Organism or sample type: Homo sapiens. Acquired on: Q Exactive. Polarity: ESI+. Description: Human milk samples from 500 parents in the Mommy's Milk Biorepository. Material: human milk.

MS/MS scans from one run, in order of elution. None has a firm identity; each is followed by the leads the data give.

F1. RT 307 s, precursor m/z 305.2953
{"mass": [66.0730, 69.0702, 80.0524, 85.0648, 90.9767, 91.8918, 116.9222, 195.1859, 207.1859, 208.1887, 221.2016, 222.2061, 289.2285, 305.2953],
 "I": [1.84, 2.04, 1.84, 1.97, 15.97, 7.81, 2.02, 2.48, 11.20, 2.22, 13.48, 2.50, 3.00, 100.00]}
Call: Fragments with one fitting formula: 85.0648 C5H9O+, 69.0702 C5H9+.

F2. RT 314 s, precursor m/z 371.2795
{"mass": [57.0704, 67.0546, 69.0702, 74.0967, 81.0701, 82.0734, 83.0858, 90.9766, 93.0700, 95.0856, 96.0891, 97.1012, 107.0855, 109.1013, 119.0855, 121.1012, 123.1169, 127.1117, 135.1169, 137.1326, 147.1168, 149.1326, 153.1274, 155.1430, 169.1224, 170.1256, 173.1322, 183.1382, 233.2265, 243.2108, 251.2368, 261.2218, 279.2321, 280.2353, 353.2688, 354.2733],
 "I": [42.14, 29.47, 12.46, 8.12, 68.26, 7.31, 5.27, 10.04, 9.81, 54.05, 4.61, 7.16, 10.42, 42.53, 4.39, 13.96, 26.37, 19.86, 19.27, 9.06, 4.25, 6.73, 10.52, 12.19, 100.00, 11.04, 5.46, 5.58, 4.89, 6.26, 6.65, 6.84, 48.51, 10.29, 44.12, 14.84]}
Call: Tentatively the lipid MG 18:2;O (C21H38O5, [M+H]+). (p = 0.61).
Annotated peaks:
57.0704: C4H9+
67.0546: C5H7+
69.0702: C5H9+
81.0701: C6H9+
83.0858: C6H11+
93.0700: C7H9+
95.0856: C7H11+
97.1012: C7H13+
107.0855: C8H11+
109.1013: C8H13+
119.0855: C9H11+
121.1012: C9H13+
123.1169: C9H15+
127.1117: C8H15O+
135.1169: C10H15+
137.1326: C10H17+
147.1168: C11H15+
149.1326: C11H17+
153.1274: C10H17O+
155.1430: C10H19O+
169.1224: C10H17O2+
173.1322: C13H17+ loss of C8H22O5
183.1382: C11H19O2+ loss of C10H20O3
233.2265: C17H29+ loss of C4H10O5
243.2108: C18H27+ loss of C3H12O5
251.2368: C17H31O+ loss of C4H8O4
261.2218: C18H29O+ loss of C3H10O4
279.2321: C18H31O2+ loss of C3H8O3
353.2688: C21H37O4+ loss of H2O

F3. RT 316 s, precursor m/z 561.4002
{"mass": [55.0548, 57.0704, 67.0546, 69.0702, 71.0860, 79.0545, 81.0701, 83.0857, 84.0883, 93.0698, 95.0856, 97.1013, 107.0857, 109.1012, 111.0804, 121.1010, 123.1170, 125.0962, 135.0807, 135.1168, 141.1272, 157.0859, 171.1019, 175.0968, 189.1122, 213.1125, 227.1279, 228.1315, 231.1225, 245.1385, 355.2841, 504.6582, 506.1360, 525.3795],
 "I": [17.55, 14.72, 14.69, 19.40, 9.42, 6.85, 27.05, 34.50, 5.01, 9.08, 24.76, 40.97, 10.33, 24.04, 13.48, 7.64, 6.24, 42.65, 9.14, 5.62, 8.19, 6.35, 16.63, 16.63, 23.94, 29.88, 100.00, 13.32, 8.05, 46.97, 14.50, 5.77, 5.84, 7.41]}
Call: Ion formula probably C30H57O9+.
Annotated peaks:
55.0548: C4H7+
57.0704: C4H9+
67.0546: C5H7+
69.0702: C5H9+
71.0860: C5H11+
79.0545: C6H7+
81.0701: C6H9+
83.0857: C6H11+
93.0698: C7H9+
95.0856: C7H11+
97.1013: C7H13+
107.0857: C8H11+
109.1012: C8H13+
111.0804: C7H11O+
121.1010: C9H13+
123.1170: C9H15+
125.0962: C8H13O+
135.0807: C9H11O+
135.1168: C10H15+
141.1272: C9H17O+
157.0859: C8H13O3+
171.1019: C9H15O3+
175.0968: C8H15O4+
189.1122: C9H17O4+
213.1125: C11H17O4+
227.1279: C12H19O4+
231.1225: C11H19O5+
245.1385: C12H21O5+
355.2841: C21H39O4+
525.3795: C30H53O7+ loss of 2 H2O

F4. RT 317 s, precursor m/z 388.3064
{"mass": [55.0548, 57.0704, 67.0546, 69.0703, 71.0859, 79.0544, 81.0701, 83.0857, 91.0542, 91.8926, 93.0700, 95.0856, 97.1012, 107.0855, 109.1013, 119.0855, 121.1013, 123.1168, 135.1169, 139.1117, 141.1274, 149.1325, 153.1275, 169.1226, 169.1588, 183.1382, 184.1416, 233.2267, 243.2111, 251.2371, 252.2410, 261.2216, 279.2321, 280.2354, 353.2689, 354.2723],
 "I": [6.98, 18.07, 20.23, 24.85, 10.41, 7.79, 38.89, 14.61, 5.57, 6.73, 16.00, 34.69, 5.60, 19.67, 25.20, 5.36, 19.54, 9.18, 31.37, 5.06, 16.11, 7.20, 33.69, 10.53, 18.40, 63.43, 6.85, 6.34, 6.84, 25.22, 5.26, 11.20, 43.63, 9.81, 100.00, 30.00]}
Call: Probably MG 18:2;O, C21H38O5, as [M+NH4]+. (p = 0.83).
Annotated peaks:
55.0548: C4H7+
57.0704: C4H9+
67.0546: C5H7+
69.0703: C5H9+
71.0859: C5H11+
79.0544: C6H7+
81.0701: C6H9+
83.0857: C6H11+
91.0542: C7H7+
93.0700: C7H9+
95.0856: C7H11+
97.1012: C7H13+
107.0855: C8H11+
109.1013: C8H13+
119.0855: C9H11+
121.1013: C9H13+
123.1168: C9H15+
135.1169: C10H15+
139.1117: C9H15O+
141.1274: C9H17O+
149.1325: C11H17+
153.1275: C10H17O+
169.1226: C10H17O2+
169.1588: C11H21O+
183.1382: C11H19O2+
243.2111: C18H27+ loss of C3H15NO5
251.2371: C17H31O+ loss of C4H11NO4
261.2216: C18H29O+ loss of C3H13NO4
279.2321: C18H31O2+ loss of C3H11NO3
353.2689: C21H37O4+ loss of H2O + NH3

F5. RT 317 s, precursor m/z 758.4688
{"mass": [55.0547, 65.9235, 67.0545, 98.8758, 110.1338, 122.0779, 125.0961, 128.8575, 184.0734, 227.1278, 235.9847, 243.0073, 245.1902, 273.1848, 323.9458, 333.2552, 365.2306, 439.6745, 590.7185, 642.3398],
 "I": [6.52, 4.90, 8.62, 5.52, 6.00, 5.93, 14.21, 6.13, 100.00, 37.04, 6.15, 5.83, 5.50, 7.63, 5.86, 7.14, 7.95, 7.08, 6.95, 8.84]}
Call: Fragments with one fitting formula: 125.0961 C8H13O+, 67.0545 C5H7+, 55.0547 C4H7+.

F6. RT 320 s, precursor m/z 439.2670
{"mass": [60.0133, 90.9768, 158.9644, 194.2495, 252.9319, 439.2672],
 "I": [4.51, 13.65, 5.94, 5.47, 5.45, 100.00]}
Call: Ion formula C22H40NaO7+; adduct and structure open. Another ion of the same compound would help confirm this.

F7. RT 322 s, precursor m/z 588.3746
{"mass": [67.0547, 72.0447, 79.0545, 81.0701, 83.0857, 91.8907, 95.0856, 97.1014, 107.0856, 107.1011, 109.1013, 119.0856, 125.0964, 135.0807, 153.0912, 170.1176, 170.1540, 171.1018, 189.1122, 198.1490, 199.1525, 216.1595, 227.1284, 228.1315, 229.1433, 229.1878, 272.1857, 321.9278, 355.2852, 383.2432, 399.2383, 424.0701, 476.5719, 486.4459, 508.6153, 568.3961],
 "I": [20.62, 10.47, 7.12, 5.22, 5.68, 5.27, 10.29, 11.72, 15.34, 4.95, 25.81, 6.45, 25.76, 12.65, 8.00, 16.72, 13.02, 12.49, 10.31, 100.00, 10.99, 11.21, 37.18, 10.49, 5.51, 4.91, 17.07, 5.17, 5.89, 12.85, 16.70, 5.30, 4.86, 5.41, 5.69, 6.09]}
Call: Ion formula probably C30H54NO10+. A better scan would help confirm this. (p = 0.86).
Annotated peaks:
67.0547: C5H7+
79.0545: C6H7+
81.0701: C6H9+
83.0857: C6H11+
95.0856: C7H11+
97.1014: C7H13+
107.0856: C8H11+
109.1013: C8H13+
119.0856: C9H11+
125.0964: C8H13O+
135.0807: C9H11O+
153.0912: C9H13O2+
170.1176: C9H16NO2+
170.1540: C10H20NO+
171.1018: C9H15O3+
189.1122: C9H17O4+
198.1490: C11H20NO2+
216.1595: C11H22NO3+
227.1284: C12H19O4+
229.1433: C12H21O4+
272.1857: C14H26NO4+
355.2852: C21H39O4+
383.2432: C21H35O6+
399.2383: C21H35O7+ loss of C9H19NO3

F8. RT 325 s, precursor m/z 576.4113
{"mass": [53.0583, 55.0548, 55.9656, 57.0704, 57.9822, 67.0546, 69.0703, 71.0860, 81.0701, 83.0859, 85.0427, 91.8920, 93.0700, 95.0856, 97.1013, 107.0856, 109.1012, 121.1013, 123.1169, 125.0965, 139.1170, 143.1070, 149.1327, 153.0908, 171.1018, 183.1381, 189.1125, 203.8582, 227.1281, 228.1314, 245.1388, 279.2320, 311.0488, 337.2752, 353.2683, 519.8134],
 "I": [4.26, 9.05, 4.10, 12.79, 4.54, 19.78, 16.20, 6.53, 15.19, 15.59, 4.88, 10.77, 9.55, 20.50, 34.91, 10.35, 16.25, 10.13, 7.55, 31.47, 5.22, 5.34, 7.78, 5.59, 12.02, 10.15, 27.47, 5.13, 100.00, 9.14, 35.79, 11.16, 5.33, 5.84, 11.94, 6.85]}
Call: Ion formula probably C30H58NO9+. This spectrum alone may not be enough to confirm it. (p = 0.68).
Annotated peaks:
55.0548: C4H7+
57.0704: C4H9+
67.0546: C5H7+
69.0703: C5H9+
71.0860: C5H11+
81.0701: C6H9+
83.0859: C6H11+
93.0700: C7H9+
95.0856: C7H11+
97.1013: C7H13+
107.0856: C8H11+
109.1012: C8H13+
121.1013: C9H13+
123.1169: C9H15+
125.0965: C8H13O+
143.1070: C8H15O2+
149.1327: C11H17+
153.0908: C9H13O2+
171.1018: C9H15O3+
183.1381: C11H19O2+
189.1125: C9H17O4+
227.1281: C12H19O4+
245.1388: C12H21O5+
279.2320: C18H31O2+
353.2683: C21H37O4+
Chance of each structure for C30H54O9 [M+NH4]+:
Anapoe-X-114, CC(C)(C)CC(C)(C)c1ccc(OCCOCCOCCOCCOCCOCCOCCOCCO)cc1 (26%)
CCCCCCCCc1ccc(OCCOCCOCCOCCOCCOCCOCCOCCO)cc1 (5%)
other (69%)

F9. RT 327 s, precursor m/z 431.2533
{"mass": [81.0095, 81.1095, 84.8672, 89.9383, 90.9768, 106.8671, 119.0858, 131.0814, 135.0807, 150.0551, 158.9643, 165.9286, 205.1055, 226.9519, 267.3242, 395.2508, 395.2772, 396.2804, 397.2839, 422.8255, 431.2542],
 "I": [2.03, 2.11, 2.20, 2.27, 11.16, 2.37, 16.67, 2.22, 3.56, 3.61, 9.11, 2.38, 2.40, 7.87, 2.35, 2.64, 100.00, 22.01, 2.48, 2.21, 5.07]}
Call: Losses from the precursor: HCl to 395.2772. Fragments with one fitting formula: 119.0858 C9H11+.

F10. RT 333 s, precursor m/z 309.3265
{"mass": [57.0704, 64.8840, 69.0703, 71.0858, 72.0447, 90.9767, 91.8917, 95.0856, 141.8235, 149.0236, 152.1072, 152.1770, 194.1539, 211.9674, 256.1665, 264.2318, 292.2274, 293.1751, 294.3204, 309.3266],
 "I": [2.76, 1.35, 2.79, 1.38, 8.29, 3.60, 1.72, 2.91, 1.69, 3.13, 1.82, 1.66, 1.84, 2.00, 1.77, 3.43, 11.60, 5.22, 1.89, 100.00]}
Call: Fragments with one fitting formula: 95.0856 C7H11+, 72.0447 C3H6NO+, 71.0858 C5H11+, 69.0703 C5H9+, 57.0704 C4H9+.

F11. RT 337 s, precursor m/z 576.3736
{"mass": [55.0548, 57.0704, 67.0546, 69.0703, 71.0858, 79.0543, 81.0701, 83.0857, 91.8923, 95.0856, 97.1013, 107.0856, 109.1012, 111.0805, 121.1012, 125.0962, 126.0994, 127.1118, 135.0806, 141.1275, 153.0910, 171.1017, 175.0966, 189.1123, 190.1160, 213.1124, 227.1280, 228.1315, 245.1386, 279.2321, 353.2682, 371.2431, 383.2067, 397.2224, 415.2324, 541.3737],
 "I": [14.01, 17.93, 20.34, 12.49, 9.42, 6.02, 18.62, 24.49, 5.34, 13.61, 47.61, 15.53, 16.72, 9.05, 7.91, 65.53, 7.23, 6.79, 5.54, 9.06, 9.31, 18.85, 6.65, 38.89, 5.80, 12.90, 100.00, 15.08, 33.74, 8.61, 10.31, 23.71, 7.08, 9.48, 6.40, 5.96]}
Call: Ion formula probably C29H54NO10+.
Annotated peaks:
55.0548: C4H7+
57.0704: C4H9+
67.0546: C5H7+
69.0703: C5H9+
71.0858: C5H11+
79.0543: C6H7+
81.0701: C6H9+
83.0857: C6H11+
95.0856: C7H11+
97.1013: C7H13+
107.0856: C8H11+
109.1012: C8H13+
111.0805: C7H11O+
121.1012: C9H13+
125.0962: C8H13O+
127.1118: C8H15O+
135.0806: C9H11O+
141.1275: C9H17O+
153.0910: C9H13O2+
171.1017: C9H15O3+
175.0966: C8H15O4+
189.1123: C9H17O4+
213.1124: C11H17O4+
227.1280: C12H19O4+
245.1386: C12H21O5+
279.2321: C18H31O2+
353.2682: C21H37O4+
371.2431: C20H35O6+
415.2324: C21H35O8+ loss of C8H19NO2

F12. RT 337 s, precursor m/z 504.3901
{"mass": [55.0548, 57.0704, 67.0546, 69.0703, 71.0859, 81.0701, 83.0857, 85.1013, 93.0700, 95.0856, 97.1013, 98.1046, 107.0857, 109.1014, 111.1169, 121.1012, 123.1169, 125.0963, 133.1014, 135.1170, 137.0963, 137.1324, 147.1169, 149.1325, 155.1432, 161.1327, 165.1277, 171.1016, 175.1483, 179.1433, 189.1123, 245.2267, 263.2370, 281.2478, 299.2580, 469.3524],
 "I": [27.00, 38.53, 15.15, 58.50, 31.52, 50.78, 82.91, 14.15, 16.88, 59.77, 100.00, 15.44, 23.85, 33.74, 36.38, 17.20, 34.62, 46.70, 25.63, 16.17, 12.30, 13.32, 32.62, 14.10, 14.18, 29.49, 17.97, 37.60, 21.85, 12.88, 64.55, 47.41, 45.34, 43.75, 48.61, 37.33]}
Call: [M+NH4]+ of C27H50O7; a weak lead is 9-(8-carboxyoctanoyloxy)-10-hydroxyoctadecanoic acid, CCCCCCCCC(O)C(CCCCCCCC(=O)O)OC(=O)CCCCCCCC(=O)O or something close to it. Likely class: Fatty Acyls. (p = 0.50).
Annotated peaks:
55.0548: C4H7+
57.0704: C4H9+
67.0546: C5H7+
69.0703: C5H9+
71.0859: C5H11+
81.0701: C6H9+
83.0857: C6H11+
85.1013: C6H13+
93.0700: C7H9+
95.0856: C7H11+
97.1013: C7H13+
107.0857: C8H11+
109.1014: C8H13+
111.1169: C8H15+
121.1012: C9H13+
123.1169: C9H15+
125.0963: C8H13O+
133.1014: C10H13+
135.1170: C10H15+
137.0963: C9H13O+
137.1324: C10H17+
147.1169: C11H15+
149.1325: C11H17+
155.1432: C10H19O+
161.1327: C12H17+
165.1277: C11H17O+
171.1016: C9H15O3+
175.1483: C13H19+
179.1433: C12H19O+
189.1123: C9H17O4+
245.2267: C18H29+
263.2370: C18H31O+
281.2478: C18H33O2+
299.2580: C18H35O3+
469.3524: C27H49O6+ loss of H2O + NH3
Chance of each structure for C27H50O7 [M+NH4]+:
9-(8-carboxyoctanoyloxy)-10-hydroxyoctadecanoic acid, CCCCCCCCC(O)C(CCCCCCCC(=O)O)OC(=O)CCCCCCCC(=O)O (32%)
other (68%)

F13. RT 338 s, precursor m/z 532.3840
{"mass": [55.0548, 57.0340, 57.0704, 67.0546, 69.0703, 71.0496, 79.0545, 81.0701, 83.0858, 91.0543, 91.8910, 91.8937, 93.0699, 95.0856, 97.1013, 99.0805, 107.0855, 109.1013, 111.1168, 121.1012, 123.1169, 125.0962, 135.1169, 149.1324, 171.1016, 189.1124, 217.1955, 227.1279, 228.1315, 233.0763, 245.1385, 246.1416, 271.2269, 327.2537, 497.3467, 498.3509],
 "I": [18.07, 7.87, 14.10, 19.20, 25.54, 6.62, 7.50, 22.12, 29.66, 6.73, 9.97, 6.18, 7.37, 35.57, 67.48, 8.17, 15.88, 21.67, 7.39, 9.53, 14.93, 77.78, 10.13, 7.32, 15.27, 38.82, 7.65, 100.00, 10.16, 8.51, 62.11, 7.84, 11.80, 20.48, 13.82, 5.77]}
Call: Ion formula probably C28H54NO8+.
Annotated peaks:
55.0548: C4H7+
57.0340: C3H5O+
57.0704: C4H9+
67.0546: C5H7+
69.0703: C5H9+
71.0496: C4H7O+
79.0545: C6H7+
81.0701: C6H9+
83.0858: C6H11+
91.0543: C7H7+
93.0699: C7H9+
95.0856: C7H11+
97.1013: C7H13+
99.0805: C6H11O+
107.0855: C8H11+
109.1013: C8H13+
111.1168: C8H15+
121.1012: C9H13+
123.1169: C9H15+
125.0962: C8H13O+
135.1169: C10H15+
149.1324: C11H17+
171.1016: C9H15O3+
189.1124: C9H17O4+
217.1955: C16H25+
227.1279: C12H19O4+
245.1385: C12H21O5+
271.2269: C16H31O3+
327.2537: C19H35O4+
497.3467: C28H49O7+ loss of H2O + NH3

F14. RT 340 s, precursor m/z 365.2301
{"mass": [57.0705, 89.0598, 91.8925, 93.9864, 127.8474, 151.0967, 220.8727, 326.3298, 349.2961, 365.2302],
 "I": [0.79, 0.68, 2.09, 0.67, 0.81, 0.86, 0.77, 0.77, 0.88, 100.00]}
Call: Ion formula probably C19H34NaO5+. Another ion of the same compound would help confirm this.

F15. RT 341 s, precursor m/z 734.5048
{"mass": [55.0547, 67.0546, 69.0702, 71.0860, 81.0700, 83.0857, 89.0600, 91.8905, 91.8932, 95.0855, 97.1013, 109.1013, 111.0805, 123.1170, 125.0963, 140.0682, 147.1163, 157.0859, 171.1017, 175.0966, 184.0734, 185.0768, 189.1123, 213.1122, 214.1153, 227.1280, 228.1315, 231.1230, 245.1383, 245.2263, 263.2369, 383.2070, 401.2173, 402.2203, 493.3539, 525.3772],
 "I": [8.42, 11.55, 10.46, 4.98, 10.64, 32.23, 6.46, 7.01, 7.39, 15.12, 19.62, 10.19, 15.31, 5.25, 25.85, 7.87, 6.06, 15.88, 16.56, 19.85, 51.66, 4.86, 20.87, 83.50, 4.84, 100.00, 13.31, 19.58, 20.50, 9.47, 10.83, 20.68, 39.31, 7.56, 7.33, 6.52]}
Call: Fragments with one fitting formula: 171.1017 C9H15O3+, 157.0859 C8H13O3+, 125.0963 C8H13O+, 123.1170 C9H15+, 111.0805 C7H11O+, 109.1013 C8H13+, 97.1013 C7H13+, 95.0855 C7H11+, 89.0600 C4H9O2+, 83.0857 C6H11+, 81.0700 C6H9+, 69.0702 C5H9+, 67.0546 C5H7+, 55.0547 C4H7+.

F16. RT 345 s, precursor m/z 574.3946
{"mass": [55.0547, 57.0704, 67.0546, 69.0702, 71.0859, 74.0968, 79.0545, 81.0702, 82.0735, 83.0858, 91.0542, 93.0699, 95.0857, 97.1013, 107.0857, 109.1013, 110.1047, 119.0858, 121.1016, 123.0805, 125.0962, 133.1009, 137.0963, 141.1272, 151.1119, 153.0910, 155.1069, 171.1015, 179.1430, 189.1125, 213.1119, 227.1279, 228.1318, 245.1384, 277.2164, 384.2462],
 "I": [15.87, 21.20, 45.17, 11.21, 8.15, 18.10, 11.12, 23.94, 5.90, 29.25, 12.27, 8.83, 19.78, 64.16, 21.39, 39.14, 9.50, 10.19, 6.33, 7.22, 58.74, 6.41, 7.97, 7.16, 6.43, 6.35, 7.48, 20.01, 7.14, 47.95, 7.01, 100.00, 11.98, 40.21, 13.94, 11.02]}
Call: Likely formula C30H52O9 ([M+NH4]+, ion C30H56NO9+). (p = 0.76).
Annotated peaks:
55.0547: C4H7+
57.0704: C4H9+
67.0546: C5H7+
69.0702: C5H9+
71.0859: C5H11+
79.0545: C6H7+
81.0702: C6H9+
83.0858: C6H11+
91.0542: C7H7+
93.0699: C7H9+
95.0857: C7H11+
97.1013: C7H13+
107.0857: C8H11+
109.1013: C8H13+
119.0858: C9H11+
121.1016: C9H13+
123.0805: C8H11O+
125.0962: C8H13O+
133.1009: C10H13+
137.0963: C9H13O+
141.1272: C9H17O+
151.1119: C10H15O+
153.0910: C9H13O2+
155.1069: C9H15O2+
171.1015: C9H15O3+
179.1430: C12H19O+
189.1125: C9H17O4+
213.1119: C11H17O4+
227.1279: C12H19O4+
245.1384: C12H21O5+
277.2164: C18H29O2+
